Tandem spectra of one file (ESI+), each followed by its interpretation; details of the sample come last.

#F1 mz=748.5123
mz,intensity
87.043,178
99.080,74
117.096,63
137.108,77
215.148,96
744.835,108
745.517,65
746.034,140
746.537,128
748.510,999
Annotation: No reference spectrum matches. Formula: undetermined. Fragments with one fitting formula: 137.108 C8H13N2+, 87.043 C4H7O2+. RT = 543 s

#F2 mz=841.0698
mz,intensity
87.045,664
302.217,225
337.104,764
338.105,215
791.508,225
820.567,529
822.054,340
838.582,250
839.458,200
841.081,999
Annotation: Best ion formula, uncertain: C34H26NaO24+. RT = 549 s

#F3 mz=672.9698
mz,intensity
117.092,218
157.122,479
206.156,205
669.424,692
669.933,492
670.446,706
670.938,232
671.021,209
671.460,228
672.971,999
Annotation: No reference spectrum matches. Formula: undetermined. Fragments with one fitting formula: 117.092 C6H13O2+. RT = 526 s

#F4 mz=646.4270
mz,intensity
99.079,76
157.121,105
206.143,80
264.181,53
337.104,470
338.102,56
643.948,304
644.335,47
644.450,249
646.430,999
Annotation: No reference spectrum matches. Formula: undetermined. RT = 517 s

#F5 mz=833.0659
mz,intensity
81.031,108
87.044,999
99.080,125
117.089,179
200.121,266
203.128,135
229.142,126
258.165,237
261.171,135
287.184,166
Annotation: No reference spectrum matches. Formula: undetermined. Fragments with one fitting formula: 87.044 C4H7O2+. RT = 550 s

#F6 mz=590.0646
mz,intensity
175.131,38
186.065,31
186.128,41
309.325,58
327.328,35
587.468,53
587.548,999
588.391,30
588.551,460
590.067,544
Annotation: Reads as inorganic or metal-containing ion. A better scan would help confirm this. RT = 547 s

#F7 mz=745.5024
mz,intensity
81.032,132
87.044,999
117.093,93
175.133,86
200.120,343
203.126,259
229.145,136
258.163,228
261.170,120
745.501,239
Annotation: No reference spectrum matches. Formula: undetermined. Fragments with one fitting formula: 87.044 C4H7O2+. RT = 524 s

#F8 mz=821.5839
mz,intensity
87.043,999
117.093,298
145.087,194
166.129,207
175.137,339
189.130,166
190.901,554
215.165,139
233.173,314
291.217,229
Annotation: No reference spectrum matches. Formula: undetermined. Fragments with one fitting formula: 87.043 C4H7O2+. RT = 552 s

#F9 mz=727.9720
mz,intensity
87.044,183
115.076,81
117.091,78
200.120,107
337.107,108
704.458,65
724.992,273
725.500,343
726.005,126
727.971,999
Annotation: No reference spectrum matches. Formula: undetermined. Fragments with one fitting formula: 117.091 C6H13O2+, 115.076 C6H11O2+, 87.044 C4H7O2+. RT = 513 s

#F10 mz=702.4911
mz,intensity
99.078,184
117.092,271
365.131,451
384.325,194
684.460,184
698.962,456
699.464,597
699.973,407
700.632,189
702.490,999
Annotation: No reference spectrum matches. Formula: undetermined. RT = 538 s

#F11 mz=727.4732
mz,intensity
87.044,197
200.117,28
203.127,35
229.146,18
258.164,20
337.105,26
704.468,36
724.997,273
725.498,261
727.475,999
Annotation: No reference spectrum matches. Formula: undetermined. Fragments with one fitting formula: 87.044 C4H7O2+. RT = 516 s

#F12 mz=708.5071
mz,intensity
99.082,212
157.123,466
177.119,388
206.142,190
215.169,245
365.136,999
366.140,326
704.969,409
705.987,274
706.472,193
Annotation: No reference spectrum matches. Formula: undetermined. Fragments with one fitting formula: 157.123 C9H17O2+. RT = 535 s

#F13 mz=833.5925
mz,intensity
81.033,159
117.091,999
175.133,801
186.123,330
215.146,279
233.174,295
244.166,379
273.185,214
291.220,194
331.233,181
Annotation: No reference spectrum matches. Formula: undetermined. RT = 536 s

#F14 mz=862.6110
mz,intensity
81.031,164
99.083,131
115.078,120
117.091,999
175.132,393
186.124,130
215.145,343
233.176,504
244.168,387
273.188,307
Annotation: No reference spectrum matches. Formula: undetermined. Fragments with one fitting formula: 117.091 C6H13O2+. RT = 546 s

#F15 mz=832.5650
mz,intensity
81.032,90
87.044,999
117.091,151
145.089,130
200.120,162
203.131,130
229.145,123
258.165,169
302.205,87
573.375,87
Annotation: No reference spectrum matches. Formula: undetermined. Fragments with one fitting formula: 87.044 C4H7O2+. RT = 551 s

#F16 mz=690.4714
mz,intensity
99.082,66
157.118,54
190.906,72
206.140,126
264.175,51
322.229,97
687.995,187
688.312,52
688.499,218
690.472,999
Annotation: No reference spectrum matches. Formula: undetermined. RT = 524 s

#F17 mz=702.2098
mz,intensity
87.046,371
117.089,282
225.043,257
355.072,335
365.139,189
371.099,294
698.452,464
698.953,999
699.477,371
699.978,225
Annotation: Reads as siloxane background ion. A better scan would help confirm this. RT = 515 s

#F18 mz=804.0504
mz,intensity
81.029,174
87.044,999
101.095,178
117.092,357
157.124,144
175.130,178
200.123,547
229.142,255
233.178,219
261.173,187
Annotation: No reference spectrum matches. Formula: undetermined. Fragments with one fitting formula: 117.092 C6H13O2+, 87.044 C4H7O2+. RT = 542 s

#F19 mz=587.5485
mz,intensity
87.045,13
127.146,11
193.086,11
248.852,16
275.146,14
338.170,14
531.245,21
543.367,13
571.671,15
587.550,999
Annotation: The ion is C36H72N2NaO2+. Another ion of the same compound would help confirm this. RT = 537 s

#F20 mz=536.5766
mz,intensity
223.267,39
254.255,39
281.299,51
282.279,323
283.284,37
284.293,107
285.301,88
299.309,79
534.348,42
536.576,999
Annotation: Best ion formula, uncertain: C36H74NO+. RT = 551 s

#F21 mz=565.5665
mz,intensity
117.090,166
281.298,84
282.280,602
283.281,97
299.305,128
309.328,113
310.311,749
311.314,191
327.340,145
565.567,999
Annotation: Likely N-[2-(hexadecanoylamino)ethyl]octadecanamide, CCCCCCCCCCCCCCCCCC(=O)NCCNC(=O)CCCCCCCCCCCCCCC or a close isomer (C36H72N2O2, [M+H]+). Likely class: Fatty Acyls. RT = 534 s.
Peaks:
  565.567 C36H73N2O2+ precursor
  310.311 C20H40NO+
  299.305 C18H39N2O+
  282.280 C18H36NO+
  117.090 C6H13O2+
Ranked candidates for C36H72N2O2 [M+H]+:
  N-[2-(hexadecanoylamino)ethyl]octadecanamide, CCCCCCCCCCCCCCCCCC(=O)NCCNC(=O)CCCCCCCCCCCCCCC: 76%
  none of these: 24%

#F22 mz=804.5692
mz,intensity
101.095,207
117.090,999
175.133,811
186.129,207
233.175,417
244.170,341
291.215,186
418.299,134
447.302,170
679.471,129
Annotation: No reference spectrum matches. Formula: undetermined. RT = 522 s

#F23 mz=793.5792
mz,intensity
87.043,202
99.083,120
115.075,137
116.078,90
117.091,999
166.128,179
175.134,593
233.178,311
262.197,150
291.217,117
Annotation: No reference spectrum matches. Formula: undetermined. Fragments with one fitting formula: 87.043 C4H7O2+. RT = 526 s

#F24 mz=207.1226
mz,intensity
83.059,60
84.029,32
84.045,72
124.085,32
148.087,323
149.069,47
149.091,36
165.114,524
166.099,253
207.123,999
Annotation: Best ion formula, uncertain: C10H15N4O+. A better scan would help confirm this. RT = 516 s

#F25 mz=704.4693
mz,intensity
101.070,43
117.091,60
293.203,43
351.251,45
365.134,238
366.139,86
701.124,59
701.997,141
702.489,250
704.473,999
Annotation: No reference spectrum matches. Formula: undetermined. Fragments with one fitting formula: 117.091 C6H13O2+, 101.070 C4H9N2O+. RT = 538 s

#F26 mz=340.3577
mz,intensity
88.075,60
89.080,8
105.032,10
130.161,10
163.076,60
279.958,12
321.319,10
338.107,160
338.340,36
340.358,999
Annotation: Best ion formula, uncertain: C22H46NO+. RT = 513 s

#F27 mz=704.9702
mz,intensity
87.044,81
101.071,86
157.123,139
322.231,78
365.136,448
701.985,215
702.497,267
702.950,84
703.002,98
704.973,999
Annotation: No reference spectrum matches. Formula: undetermined. Fragments with one fitting formula: 157.123 C9H17O2+, 101.071 C4H9N2O+, 87.044 C4H7O2+. RT = 539 s

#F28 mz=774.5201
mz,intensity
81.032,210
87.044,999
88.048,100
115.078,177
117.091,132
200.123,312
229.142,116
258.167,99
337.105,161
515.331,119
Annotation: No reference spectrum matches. Formula: undetermined. Fragments with one fitting formula: 117.091 C6H13O2+, 87.044 C4H7O2+. RT = 534 s

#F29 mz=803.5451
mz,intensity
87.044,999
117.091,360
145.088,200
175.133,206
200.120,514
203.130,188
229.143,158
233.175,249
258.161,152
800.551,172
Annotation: Best ion formula, uncertain: C48H76NaO8+. A better scan would help confirm this. RT = 542 s.
Peaks:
  258.161 C17H22O2+•
  233.175 C12H25O4+
  229.143 C12H21O4+
  200.120 C14H16O+•
  175.133 C9H19O3+
  117.091 C6H13O2+
  87.044 C4H7O2+

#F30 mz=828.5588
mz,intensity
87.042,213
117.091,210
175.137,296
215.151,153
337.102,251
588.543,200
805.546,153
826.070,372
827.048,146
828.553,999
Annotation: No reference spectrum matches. Formula: undetermined. RT = 540 s

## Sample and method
Acquired on: maXis
This injection: run type: pooled QC
Title: Danone fermentation study
Keywords: fecal, fermentation, fermented foods
